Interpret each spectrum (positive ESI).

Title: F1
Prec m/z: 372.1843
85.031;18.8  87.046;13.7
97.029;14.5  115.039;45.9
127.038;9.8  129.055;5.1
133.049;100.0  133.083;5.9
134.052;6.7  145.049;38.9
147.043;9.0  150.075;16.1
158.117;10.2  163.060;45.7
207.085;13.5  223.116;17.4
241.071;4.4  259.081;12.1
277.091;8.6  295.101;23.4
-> C14H30NO10+; most likely C14H26O10 as [M+NH4]+. No structure assigned. Likely class: Organooxygen compounds. Observed at 31 s.
Structure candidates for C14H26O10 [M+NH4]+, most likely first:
  16% CCCOC1OC(COC2OCC(O)C(O)C2O)C(O)C(O)C1O
  4% CC(C)OC1OC(COC2OCC(O)C(O)C2O)C(O)C(O)C1O
  3% CC(C)OC1OC(COC2OCC(O)(CO)C2O)C(O)C(O)C1O
  77% not listed
Fragment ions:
  97.029: C5H5O2+
  115.039: C5H7O3+
  127.038: C6H7O3+
  129.055: C6H9O3+
  133.049: C5H9O4+
  145.049: C6H9O4+
  147.043: C9H7O2+
  150.075: C5H12NO4+
  158.117: C8H16NO2+
  163.060: C6H11O5+
  207.085: C8H15O6+
  223.116: C9H19O6+
  241.071: C11H13O6+
  259.081: C11H15O7+
  277.091: C11H17O8+
  295.101: C11H19O9+

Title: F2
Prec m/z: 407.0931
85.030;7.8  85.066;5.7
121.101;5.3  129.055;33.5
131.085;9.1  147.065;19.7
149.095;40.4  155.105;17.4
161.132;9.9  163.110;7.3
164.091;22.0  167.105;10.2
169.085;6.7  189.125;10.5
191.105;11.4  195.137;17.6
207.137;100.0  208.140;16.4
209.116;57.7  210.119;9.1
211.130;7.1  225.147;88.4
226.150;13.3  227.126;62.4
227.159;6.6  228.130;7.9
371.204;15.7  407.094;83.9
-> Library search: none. No formula scored well. By mass alone: 85.066 C5H9O+, 85.030 C4H5O2+. Observed at 31 s.

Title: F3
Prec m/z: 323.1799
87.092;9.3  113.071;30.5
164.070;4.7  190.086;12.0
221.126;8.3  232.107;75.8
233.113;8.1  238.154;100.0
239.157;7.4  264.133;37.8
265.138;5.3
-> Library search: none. Ranked ion formulas (unconfirmed): C13H27N2O7+ 0.15. By mass alone: 113.071 C5H9N2O+, 87.092 C4H11N2+. Observed at 32 s.

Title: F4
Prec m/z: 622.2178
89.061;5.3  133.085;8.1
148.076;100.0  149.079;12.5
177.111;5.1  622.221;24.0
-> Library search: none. Ranked ion formulas (unconfirmed): C22H40NO19+ 0.38. By mass alone: 89.061 C4H9O2+. Observed at 39 s.

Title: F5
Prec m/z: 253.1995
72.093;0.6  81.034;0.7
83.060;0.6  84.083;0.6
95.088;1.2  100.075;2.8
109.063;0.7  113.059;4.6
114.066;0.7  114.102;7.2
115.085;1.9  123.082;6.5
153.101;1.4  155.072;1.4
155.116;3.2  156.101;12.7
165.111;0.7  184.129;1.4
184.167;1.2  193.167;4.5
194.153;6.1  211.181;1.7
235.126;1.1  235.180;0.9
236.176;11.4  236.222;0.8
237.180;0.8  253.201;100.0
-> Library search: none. Ranked ion formulas (unconfirmed): C13H25N4O+ 0.76. If right, neutral C13H24N4O, [M+H]+. Assuming C13H25N4O+: fragments: 236.176 C13H22N3O+, 211.181 C12H23N2O+, 194.153 C12H20NO+, 155.116 C8H15N2O+, 153.101 C8H13N2O+, 123.082 C8H11O+, 115.085 C5H11N2O+, 114.102 C5H12N3+, 114.066 C4H8N3O+, 100.075 C5H10NO+, 83.060 C4H7N2+, 81.034 C5H5O+. Observed at 41 s.

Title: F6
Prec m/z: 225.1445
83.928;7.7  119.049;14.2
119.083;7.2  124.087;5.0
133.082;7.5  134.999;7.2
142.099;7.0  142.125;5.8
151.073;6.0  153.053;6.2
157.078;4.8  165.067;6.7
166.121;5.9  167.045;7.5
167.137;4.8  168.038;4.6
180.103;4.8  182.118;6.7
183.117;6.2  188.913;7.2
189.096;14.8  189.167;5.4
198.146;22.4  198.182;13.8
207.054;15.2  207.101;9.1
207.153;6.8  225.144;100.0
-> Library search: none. No formula scored well. Mass differences fit HCl to 189.167. Observed at 102 s.

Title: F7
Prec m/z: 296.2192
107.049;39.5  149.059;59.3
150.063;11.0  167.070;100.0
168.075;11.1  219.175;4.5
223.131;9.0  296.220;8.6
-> Best ion formula, uncertain: C17H30NO3+. Observed at 146 s.
Fragment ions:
  107.049: C7H7O+
  149.059: C9H9O2+
  167.070: C9H11O3+
  219.175: C15H23O+
  223.131: C13H19O3+
  296.220: C17H30NO3+ (precursor)

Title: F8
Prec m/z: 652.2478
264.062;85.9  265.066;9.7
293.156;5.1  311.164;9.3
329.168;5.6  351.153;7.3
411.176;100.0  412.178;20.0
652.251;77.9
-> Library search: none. Ranked ion formulas (unconfirmed): C27H42NO17+ 0.22. Observed at 202 s.

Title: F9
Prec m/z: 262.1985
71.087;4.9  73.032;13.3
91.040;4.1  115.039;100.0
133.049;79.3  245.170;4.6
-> Best ion formula, uncertain: C13H28NO4+. Another ion of the same compound would help confirm this. Observed at 204 s.
Fragment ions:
  71.087: C5H11+
  91.040: C3H7O3+
  115.039: C5H7O3+
  133.049: C5H9O4+

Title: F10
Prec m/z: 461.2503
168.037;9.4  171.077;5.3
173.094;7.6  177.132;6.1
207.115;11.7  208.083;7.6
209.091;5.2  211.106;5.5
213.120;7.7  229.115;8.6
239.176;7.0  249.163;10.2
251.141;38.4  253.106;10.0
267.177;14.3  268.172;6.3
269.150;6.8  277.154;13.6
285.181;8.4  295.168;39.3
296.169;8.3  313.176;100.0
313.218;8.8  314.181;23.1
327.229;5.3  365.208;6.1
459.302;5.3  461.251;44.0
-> Best ion formula, uncertain: C26H37O7+. Observed at 226 s.
Fragment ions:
  207.115: C16H15+
  249.163: C19H21+
  251.141: C18H19O+
  253.106: C13H17O5+
  269.150: C18H21O2+
  295.168: C20H23O2+
  313.176: C20H25O3+
  313.218: C21H29O2+
  327.229: C22H31O2+
  365.208: C24H29O3+
  461.251: C26H37O7+ (precursor)

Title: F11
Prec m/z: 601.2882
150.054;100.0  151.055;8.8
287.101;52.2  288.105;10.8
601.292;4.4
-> Best ion formula, uncertain: C33H43O10+. The selected precursor is its M+2 isotope peak. Observed at 229 s.

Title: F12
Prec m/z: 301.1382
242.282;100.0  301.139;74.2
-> Best ion formula, uncertain: C16H22NaO4+. Another ion of the same compound would help confirm this. Some main peaks are unassigned, so the spectrum may be mixed. Observed at 249 s.

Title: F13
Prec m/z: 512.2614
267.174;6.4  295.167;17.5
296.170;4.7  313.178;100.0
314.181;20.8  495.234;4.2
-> Best ion formula, uncertain: C29H38NO7+. Another ion of the same compound would help confirm this. Observed at 257 s.
Fragment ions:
  267.174: C19H23O+
  295.167: C20H23O2+
  313.178: C20H25O3+
  495.234: C29H35O7+

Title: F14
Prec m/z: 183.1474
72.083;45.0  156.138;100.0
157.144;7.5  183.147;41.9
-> C10H19N2O+; most likely C10H18N2O as [M+H]+. No structure assigned. A better scan would help confirm this. Observed at 259 s.
Structure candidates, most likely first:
  7% N-(1-cyano-2-methylpropyl)-3-methylbutanamide, CC(C)CC(=O)NC(C#N)C(C)C as [M+H]+
  3% Valrocemide, CCCC(CCC)C(=O)NCC(N)=O as [M+H-H2O]+
  3% N-(1-cyano-2-methylpropyl)-2,2-dimethylpropanamide, CC(C)C(C#N)NC(=O)C(C)(C)C as [M+H]+
  87% not listed
Fragment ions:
  156.138: C9H18NO+
  183.147: C10H19N2O+ (precursor)

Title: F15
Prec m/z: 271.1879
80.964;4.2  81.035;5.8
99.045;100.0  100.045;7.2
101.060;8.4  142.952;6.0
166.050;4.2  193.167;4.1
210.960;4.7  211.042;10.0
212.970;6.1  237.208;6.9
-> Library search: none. Ranked ion formulas (unconfirmed): C15H27O4+ 0.20. By mass alone: 81.035 C5H5O+. Observed at 293 s.

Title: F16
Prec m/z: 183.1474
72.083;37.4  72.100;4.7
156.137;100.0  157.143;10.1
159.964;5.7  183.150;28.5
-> C10H19N2O+; most likely C10H18N2O as [M+H]+. No structure assigned. A better scan would help confirm this. Observed at 293 s.
Structure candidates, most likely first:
  7% N-(1-cyano-2-methylpropyl)-3-methylbutanamide, CC(C)CC(=O)NC(C#N)C(C)C as [M+H]+
  4% Valrocemide, CCCC(CCC)C(=O)NCC(N)=O as [M+H-H2O]+
  3% N-(1-cyano-2-methylpropyl)-2,2-dimethylpropanamide, CC(C)C(C#N)NC(=O)C(C)(C)C as [M+H]+
  86% not listed
Fragment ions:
  156.137: C9H18NO+
  183.150: C10H19N2O+ (precursor)

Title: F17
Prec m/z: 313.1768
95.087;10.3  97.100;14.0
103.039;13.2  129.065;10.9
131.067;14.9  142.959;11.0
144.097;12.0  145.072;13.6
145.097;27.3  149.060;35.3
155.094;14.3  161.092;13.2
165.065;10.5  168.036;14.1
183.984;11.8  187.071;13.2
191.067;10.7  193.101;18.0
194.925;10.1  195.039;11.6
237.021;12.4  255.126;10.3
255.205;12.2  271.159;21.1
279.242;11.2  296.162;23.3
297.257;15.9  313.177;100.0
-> Best ion formula, uncertain: C20H25O3+. A better scan would help confirm this. Some main peaks are unassigned, so the spectrum may be mixed. Observed at 349 s.

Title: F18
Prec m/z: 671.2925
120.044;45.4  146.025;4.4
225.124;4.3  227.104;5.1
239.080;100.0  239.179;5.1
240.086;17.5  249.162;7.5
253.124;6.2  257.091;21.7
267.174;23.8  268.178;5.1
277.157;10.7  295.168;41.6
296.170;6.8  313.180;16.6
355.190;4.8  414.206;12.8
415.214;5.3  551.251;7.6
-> C38H43N2O9+; most likely C38H42N2O9 as [M+H]+. No structure assigned. Likely class: Prenol lipids. Observed at 350 s.
Structure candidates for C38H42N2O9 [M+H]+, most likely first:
  7% CC(=O)OCC1=CC2C(=O)C3(C=C(C)C(OC(C)=O)C3(O)C1OC(=O)c1ccccc1NC(=O)c1ccccc1N)C(C)CC1C2C1(C)C
  4% CC(=O)OCC1=CC2C(=O)C3(C=C(C)C(OC(=O)c4ccccc4NC(=O)c4ccccc4N)C3(O)C1OC(C)=O)C(C)CC1C2C1(C)C
  89% not listed
Fragment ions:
  120.044: C7H6NO+
  225.124: C11H17N2O3+
  239.080: C14H11N2O2+
  239.179: C18H23+
  249.162: C19H21+
  253.124: C17H17O2+
  257.091: C14H13N2O3+
  267.174: C19H23O+
  313.180: C20H25O3+
  355.190: C22H27O4+
  414.206: C27H28NO3+
  551.251: C34H35N2O5+

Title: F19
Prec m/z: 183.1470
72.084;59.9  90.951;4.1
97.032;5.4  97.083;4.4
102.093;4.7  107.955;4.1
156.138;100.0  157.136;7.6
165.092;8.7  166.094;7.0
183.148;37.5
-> C10H19N2O+; most likely C10H18N2O as [M+H]+. No structure assigned. A better scan would help confirm this. Observed at 359 s.
Structure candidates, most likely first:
  7% N-(1-cyano-2-methylpropyl)-3-methylbutanamide, CC(C)CC(=O)NC(C#N)C(C)C as [M+H]+
  4% Valrocemide, CCCC(CCC)C(=O)NCC(N)=O as [M+H-H2O]+
  3% N-(1-cyano-2-methylpropyl)-2,2-dimethylpropanamide, CC(C)C(C#N)NC(=O)C(C)(C)C as [M+H]+
  86% not listed
Fragment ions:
  102.093: C5H12NO+
  156.138: C9H18NO+
  183.148: C10H19N2O+ (precursor)

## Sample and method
Organism: Euphorbia milii
Acquired on: Maxis II q-TOF
Preparation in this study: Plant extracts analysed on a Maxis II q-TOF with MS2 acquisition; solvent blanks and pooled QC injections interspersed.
Material: stem
Project: Various plant parts
Accession: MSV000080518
